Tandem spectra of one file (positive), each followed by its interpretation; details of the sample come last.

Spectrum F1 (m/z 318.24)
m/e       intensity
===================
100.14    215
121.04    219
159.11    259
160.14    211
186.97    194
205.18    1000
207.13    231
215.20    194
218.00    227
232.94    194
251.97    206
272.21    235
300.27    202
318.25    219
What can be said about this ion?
Ion formula probably C20H32NO2+. Eluted at 237 s.

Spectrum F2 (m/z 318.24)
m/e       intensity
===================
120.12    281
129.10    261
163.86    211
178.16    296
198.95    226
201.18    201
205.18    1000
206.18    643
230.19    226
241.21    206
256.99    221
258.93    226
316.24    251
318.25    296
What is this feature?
Ion formula probably C20H32NO2+. Eluted at 239 s.

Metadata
The study covers: Acropora, Porites
Mass spectrometer: maXis
Preparation in this study: Tissue discs extracted in 70% methanol/30% water; Bruker maXis qTOF, water-acetonitrile gradient with 0.1% formic acid, 0.5 ml/min, positive mode data-dependent MS/MS.
Sample metadata: method: maXis qTOF positive mode; transect sample: A; material: coral or algae tissue disc; extract: 70% methanol; setting: Malden island
Project: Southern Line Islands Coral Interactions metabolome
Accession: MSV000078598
